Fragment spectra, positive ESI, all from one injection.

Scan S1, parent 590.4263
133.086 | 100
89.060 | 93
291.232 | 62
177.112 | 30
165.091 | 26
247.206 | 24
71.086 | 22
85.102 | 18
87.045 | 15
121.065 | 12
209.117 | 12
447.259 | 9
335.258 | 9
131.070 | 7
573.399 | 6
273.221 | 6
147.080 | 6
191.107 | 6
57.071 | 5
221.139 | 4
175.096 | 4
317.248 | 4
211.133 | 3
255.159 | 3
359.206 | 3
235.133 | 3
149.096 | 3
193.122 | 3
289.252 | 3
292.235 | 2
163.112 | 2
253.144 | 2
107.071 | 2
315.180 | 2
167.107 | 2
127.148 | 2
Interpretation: [M+NH4]+ of C31H56O9; a weak lead is CCCCCCCCCc1ccc(OCCOCCOCCOCCOCCOCCOCCOCCO)cc1 or something close to it. Estimated probability 0.52. Retention time: 50.1 min.
Peak assignments: 573.399 = C31H57O9+ loss of NH3; 447.259 = C22H39O9+ loss of C9H21N; 291.232 = C19H31O2+; 273.221 = C19H29O+; 247.206 = C17H27O+; 209.117 = C12H17O3+; 191.107 = C12H15O2+; 165.091 = C10H13O2+; 147.080 = C10H11O+; 131.070 = C6H11O3+; 121.065 = C8H9O+; 87.045 = C4H7O2+; 85.102 = C6H13+; 71.086 = C5H11+; 57.071 = C4H9+
Chance of each structure for C31H56O9 [M+NH4]+: CCCCCCCCCc1ccc(OCCOCCOCCOCCOCCOCCOCCOCCO)cc1, p=30%; CCCCCCC(C)(C)c1ccc(OCCOCCOCCOCCOCCOCCOCCOCCO)cc1, p=20%; not listed, p=50%

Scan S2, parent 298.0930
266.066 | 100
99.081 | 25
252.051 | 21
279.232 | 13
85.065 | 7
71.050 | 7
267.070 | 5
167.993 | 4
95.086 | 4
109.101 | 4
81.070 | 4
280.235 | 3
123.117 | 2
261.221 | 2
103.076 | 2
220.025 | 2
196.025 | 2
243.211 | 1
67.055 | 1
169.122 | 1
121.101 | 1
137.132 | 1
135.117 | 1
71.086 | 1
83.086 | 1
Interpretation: Neutral losses: CH4O to 266.066, C2H6O to 252.051. Fragments with one fitting formula: 99.081 C6H11O+, 85.065 C5H9O+, 71.050 C4H7O+. Tentative formulas, best first: C13H16NO7+ (77% of fragment height). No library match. Retention time: 50.1 min.

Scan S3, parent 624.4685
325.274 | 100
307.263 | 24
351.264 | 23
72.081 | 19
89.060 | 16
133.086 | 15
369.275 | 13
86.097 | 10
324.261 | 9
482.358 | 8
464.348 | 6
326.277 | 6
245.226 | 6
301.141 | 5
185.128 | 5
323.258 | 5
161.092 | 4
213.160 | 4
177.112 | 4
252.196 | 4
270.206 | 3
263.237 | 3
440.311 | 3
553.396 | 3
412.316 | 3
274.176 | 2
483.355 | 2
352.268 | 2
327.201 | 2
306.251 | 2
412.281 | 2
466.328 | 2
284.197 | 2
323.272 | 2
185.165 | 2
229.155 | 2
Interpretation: Likely formula C32H62O10 ([M+NH4]+, ion C32H66NO10+). A better scan would help confirm this. Estimated probability 0.86. Retention time: 50.1 min.
Peak assignments: 325.274 = C20H37O3+; 323.258 = C20H35O3+; 307.263 = C20H35O2+; 245.226 = C18H29+; 177.112 = C8H17O4+; 133.086 = C6H13O3+; 89.060 = C4H9O2+

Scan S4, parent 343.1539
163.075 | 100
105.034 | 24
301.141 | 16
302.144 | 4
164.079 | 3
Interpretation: Likely Di(propylene glycol) dibenzoate, CC(COCC(C)OC(=O)c1ccccc1)OC(=O)c1ccccc1 or a close isomer (C20H22O5, [M+H]+). Estimated probability 0.89. Retention time: 50.2 min.
Peak assignments: 163.075 = C10H11O2+ loss of C10H12O3; 105.034 = C7H5O+
Chance of each structure for C20H22O5 [M+H]+: Di(propylene glycol) dibenzoate, CC(COCC(C)OC(=O)c1ccccc1)OC(=O)c1ccccc1, p=34%; 2-(2-benzoyloxypropoxy)propyl benzoate, CC(COC(=O)c1ccccc1)OCC(C)OC(=O)c1ccccc1, p=9%; 3-(3-benzoyloxypropoxy)propyl benzoate, O=C(OCCCOCCCOC(=O)c1ccccc1)c1ccccc1, p=8%; 2-(1-benzoyloxypropan-2-yloxy)propyl benzoate, CC(COC(=O)c1ccccc1)OC(C)COC(=O)c1ccccc1, p=8%; not listed, p=41%

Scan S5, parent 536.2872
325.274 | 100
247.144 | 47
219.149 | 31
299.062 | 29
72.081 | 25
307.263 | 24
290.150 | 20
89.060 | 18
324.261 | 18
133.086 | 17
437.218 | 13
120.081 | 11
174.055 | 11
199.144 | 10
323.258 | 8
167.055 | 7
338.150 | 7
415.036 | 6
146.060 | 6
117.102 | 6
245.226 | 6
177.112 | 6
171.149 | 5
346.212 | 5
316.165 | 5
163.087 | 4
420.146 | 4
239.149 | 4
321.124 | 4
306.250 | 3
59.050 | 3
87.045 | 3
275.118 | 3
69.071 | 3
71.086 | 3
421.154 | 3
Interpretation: Likely formula C29H37N5O5 ([M+H]+, ion C29H38N5O5+). Estimated probability 0.77. Retention time: 50.3 min.
Peak assignments: 437.218 = C24H29N4O4+ loss of C5H9NO; 346.212 = C19H28N3O3+ loss of C10H10N2O2; 338.150 = C19H20N3O3+ loss of C10H18N2O2; 316.165 = C17H22N3O3+; 290.150 = C15H20N3O3+; 247.144 = C14H19N2O2+; 245.226 = C18H29+; 219.149 = C13H19N2O+; 199.144 = C10H19N2O2+; 174.055 = C10H8NO2+; 171.149 = C9H19N2O+; 163.087 = C9H11N2O+; 146.060 = C9H8NO+; 120.081 = C8H10N+; 117.102 = C5H13N2O+; 72.081 = C4H10N+

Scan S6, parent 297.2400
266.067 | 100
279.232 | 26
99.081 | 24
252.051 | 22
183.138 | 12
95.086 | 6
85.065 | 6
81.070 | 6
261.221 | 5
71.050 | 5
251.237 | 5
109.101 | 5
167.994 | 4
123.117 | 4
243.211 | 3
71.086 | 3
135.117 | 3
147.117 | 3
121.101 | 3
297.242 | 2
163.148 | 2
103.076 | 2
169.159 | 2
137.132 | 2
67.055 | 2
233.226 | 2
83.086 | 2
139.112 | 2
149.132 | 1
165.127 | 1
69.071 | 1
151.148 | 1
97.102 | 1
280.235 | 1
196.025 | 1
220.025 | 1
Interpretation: Fragments with one fitting formula: 95.086 C7H11+, 85.065 C5H9O+, 81.070 C6H9+, 71.050 C4H7O+. Formula: undetermined. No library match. Retention time: 50.4 min.

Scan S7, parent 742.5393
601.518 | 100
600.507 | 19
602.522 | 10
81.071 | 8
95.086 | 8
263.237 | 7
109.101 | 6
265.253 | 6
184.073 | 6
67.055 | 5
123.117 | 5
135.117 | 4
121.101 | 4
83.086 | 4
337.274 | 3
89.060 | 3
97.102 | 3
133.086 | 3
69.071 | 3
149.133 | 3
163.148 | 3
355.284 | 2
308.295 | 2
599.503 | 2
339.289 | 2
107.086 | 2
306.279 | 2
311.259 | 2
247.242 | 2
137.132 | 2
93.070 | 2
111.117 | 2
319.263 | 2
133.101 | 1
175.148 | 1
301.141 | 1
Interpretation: Ion formula C41H77NO8P+; adduct and structure open. Retention time: 50.4 min.

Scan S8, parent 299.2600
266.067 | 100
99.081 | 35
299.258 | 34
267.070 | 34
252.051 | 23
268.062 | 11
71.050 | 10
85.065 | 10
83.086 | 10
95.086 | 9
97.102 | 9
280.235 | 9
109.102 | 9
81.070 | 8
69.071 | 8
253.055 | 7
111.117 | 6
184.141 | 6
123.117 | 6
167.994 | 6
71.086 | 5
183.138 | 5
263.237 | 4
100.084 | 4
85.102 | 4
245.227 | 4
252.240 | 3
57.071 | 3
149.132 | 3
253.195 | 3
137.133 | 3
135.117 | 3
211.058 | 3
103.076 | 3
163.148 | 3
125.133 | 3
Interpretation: Fragments with one fitting formula: 123.117 C9H15+, 111.117 C8H15+, 109.102 C8H13+, 99.081 C6H11O+, 97.102 C7H13+, 95.086 C7H11+, 85.065 C5H9O+, 83.086 C6H11+, 81.070 C6H9+, 71.086 C5H11+, 71.050 C4H7O+, 69.071 C5H9+. Formula: undetermined. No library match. Retention time: 50.5 min.

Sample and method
Species: Aspergillus nidulans
Mass spectrometer: Q Exactive
Study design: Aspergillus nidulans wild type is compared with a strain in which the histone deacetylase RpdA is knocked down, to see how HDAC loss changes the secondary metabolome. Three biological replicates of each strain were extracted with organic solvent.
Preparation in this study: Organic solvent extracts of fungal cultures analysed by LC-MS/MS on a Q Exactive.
Extract: organic solvent extract
Genotype: wild type
Strain: FGSC A4
Dataset: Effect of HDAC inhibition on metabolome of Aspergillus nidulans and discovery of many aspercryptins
